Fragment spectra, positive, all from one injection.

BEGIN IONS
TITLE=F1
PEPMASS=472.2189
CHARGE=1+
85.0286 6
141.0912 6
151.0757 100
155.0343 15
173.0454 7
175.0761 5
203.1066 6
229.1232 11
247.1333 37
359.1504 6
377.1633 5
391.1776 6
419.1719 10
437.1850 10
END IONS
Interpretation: By mass alone: 155.0343 C7H7O4+, 141.0912 C8H13O2+, 85.0286 C4H5O2+. Elutes at 5.8 min.

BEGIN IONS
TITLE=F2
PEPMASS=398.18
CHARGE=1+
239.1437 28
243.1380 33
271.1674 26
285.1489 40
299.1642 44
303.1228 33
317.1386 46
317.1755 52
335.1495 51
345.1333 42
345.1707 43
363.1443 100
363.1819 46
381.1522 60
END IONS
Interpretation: Unassigned. Elutes at 5.8 min.

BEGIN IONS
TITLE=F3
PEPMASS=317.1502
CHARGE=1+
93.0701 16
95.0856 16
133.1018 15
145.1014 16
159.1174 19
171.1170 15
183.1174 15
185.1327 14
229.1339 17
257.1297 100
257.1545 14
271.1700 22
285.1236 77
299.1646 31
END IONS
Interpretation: By mass alone: 159.1174 C12H15+, 95.0856 C7H11+, 93.0701 C7H9+. Elutes at 7.1 min.

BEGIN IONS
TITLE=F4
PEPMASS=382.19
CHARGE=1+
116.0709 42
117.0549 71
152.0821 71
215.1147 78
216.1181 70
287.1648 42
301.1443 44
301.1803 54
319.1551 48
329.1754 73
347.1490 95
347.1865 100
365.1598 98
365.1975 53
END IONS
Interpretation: By mass alone: 152.0821 C7H10N3O+, 117.0549 C5H9O3+, 116.0709 C5H10NO2+. Elutes at 6.8 min.

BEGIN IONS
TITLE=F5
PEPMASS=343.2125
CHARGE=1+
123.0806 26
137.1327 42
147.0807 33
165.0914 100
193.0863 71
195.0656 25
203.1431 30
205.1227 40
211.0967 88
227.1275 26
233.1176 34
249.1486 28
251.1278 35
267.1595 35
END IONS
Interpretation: By mass alone: 137.1327 C10H17+, 123.0806 C8H11O+. Elutes at 5.8 min.

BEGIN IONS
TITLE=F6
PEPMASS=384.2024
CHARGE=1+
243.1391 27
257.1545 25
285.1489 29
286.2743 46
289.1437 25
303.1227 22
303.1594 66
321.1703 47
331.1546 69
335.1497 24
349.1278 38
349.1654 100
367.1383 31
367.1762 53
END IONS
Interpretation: Not annotated. Elutes at 6.1 min.

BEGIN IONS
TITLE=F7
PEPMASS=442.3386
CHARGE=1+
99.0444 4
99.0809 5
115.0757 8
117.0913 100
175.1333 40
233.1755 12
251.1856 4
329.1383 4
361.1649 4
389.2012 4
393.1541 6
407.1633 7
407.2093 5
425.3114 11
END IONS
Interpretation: By mass alone: 117.0913 C6H13O2+, 115.0757 C6H11O2+, 99.0809 C6H11O+. Elutes at 7.0 min.

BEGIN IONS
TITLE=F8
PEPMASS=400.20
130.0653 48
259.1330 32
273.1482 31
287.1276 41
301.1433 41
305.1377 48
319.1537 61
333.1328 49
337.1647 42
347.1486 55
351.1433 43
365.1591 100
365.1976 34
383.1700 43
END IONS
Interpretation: By mass alone: 130.0653 C9H8N+. Possible markers: 130.0653 (indole methylene). Elutes at 6.3 min.

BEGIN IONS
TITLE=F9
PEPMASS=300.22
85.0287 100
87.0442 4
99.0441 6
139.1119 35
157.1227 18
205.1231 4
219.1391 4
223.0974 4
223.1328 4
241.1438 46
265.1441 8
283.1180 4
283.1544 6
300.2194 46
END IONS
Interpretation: By mass alone: 99.0441 C5H7O2+, 85.0287 C4H5O2+. Elutes at 6.4 min.

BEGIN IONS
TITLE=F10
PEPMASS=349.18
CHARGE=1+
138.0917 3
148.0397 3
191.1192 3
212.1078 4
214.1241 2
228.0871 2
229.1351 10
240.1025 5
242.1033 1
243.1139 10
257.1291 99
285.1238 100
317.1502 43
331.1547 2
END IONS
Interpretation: Likely metal adduct ion. Elutes at 6.9 min.

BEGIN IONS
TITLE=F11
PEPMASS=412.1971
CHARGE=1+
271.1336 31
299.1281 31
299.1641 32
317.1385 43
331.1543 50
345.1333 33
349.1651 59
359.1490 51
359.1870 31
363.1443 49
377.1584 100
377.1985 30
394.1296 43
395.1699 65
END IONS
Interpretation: No annotation. Elutes at 6.5 min.

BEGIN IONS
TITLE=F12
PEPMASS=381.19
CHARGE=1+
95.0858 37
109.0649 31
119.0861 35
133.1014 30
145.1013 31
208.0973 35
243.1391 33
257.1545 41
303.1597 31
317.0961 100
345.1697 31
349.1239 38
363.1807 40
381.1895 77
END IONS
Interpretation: By mass alone: 119.0861 C9H11+, 109.0649 C7H9O+, 95.0858 C7H11+. Elutes at 7.3 min.

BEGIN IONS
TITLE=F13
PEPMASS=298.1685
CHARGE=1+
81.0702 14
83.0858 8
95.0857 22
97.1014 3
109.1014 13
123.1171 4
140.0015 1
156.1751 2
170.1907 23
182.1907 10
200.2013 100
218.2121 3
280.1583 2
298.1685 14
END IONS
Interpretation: By mass alone: 170.1907 C11H24N+, 95.0857 C7H11+, 81.0702 C6H9+. Elutes at 7.1 min.

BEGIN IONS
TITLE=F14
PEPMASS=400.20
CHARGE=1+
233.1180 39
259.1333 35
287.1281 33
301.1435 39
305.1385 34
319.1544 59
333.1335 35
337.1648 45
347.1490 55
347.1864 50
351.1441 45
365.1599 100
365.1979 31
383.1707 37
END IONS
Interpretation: No annotation. Elutes at 6.1 min.

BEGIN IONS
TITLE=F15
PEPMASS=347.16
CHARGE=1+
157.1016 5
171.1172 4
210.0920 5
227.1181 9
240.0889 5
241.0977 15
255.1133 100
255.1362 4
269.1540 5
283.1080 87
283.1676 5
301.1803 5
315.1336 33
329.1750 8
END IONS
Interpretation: Not annotated. Elutes at 7.2 min.

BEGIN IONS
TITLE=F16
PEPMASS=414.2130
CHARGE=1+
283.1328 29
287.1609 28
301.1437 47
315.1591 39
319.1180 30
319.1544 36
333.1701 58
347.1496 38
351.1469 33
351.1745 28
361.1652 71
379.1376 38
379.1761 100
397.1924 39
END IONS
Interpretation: No confident match or formula. Elutes at 6.3 min.

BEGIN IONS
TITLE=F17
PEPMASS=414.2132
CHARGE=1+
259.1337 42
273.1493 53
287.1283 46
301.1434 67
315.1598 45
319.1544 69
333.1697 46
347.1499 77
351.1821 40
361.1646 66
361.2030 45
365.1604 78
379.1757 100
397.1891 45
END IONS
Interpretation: No annotation. Elutes at 7.0 min.

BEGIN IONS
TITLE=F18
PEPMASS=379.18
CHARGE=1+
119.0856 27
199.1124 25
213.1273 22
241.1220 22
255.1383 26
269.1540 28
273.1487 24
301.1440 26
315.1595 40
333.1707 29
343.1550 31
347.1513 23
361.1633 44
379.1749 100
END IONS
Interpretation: Likely calcium adduct ion: CaC16H34NO4Cl+. Elutes at 6.7 min.

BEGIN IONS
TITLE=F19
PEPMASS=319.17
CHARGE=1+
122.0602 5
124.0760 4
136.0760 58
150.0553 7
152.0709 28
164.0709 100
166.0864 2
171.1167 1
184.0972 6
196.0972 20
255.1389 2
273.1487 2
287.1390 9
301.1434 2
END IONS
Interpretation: Unknown. Elutes at 5.9 min.

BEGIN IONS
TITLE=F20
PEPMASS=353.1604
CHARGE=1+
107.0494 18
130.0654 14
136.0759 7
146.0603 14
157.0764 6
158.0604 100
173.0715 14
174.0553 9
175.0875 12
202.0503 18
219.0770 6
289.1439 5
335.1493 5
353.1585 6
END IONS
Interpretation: By mass alone: 136.0759 C8H10NO+, 130.0654 C9H8N+, 107.0494 C7H7O+. Elutes at 5.8 min.

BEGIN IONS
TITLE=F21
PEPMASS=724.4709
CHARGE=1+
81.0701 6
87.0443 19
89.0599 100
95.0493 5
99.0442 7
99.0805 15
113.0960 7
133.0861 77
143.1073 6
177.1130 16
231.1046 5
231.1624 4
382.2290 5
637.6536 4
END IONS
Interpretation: By mass alone: 133.0861 C6H13O3+, 89.0599 C4H9O2+, 87.0443 C4H7O2+. Possible markers: 133.0861 (polyethylene glycol unit), 89.0599 (polyethylene glycol unit). Elutes at 5.8 min.

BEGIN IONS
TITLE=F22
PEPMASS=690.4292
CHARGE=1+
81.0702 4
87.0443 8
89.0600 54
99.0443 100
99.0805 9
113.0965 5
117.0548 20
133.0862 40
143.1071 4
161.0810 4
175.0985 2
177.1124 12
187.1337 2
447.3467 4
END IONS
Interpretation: By mass alone: 133.0862 C6H13O3+, 99.0443 C5H7O2+, 89.0600 C4H9O2+. Possible markers: 133.0862 (polyethylene glycol unit), 89.0600 (polyethylene glycol unit). Elutes at 7.0 min.

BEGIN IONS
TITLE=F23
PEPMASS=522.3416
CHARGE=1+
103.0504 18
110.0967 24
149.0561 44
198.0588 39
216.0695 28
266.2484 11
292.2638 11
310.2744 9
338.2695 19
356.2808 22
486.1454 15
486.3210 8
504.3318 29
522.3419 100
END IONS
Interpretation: By mass alone: 110.0967 C7H12N+, 103.0504 C3H7N2O2+. Elutes at 6.7 min.

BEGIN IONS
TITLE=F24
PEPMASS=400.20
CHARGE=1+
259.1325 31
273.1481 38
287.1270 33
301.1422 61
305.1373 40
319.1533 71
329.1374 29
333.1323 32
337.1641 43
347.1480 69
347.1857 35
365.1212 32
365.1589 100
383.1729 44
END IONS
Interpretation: Not annotated. Elutes at 5.9 min.

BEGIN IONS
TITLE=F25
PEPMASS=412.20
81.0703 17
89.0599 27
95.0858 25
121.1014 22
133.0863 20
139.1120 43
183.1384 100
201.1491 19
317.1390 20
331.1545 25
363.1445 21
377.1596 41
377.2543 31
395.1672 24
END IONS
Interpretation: By mass alone: 139.1120 C9H15O+, 95.0858 C7H11+, 89.0599 C4H9O2+. Possible markers: 89.0599 (polyethylene glycol unit). Elutes at 6.7 min.

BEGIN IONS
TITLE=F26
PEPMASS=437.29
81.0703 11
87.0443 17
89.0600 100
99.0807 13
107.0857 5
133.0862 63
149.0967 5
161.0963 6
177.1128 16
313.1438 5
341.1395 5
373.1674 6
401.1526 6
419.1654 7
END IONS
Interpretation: By mass alone: 133.0862 C6H13O3+, 89.0600 C4H9O2+, 87.0443 C4H7O2+. Possible markers: 133.0862 (polyethylene glycol unit), 89.0600 (polyethylene glycol unit). Elutes at 6.0 min.

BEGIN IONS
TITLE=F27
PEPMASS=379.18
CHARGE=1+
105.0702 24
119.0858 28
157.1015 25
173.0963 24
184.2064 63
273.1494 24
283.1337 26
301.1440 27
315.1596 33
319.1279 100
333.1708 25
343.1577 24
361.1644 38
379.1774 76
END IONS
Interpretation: By mass alone: 157.1015 C12H13+, 119.0858 C9H11+, 105.0702 C8H9+. Elutes at 7.0 min.

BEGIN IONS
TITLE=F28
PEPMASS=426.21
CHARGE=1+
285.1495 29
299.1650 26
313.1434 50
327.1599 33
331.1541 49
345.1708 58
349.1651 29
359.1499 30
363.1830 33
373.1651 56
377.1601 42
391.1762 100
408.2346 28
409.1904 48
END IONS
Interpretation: No annotation. Elutes at 6.7 min.

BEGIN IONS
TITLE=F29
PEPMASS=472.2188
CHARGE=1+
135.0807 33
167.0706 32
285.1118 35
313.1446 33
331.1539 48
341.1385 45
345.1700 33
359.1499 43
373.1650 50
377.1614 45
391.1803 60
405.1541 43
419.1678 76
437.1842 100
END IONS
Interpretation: By mass alone: 135.0807 C9H11O+. Elutes at 6.0 min.

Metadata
Source given for the study: environmental samples
MS platform: Q Exactive
Study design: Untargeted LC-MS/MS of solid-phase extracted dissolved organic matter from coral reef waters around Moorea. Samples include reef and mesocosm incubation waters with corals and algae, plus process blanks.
Extract: solid-phase extraction (PPL)
Setting: coral reef, Moorea
Material: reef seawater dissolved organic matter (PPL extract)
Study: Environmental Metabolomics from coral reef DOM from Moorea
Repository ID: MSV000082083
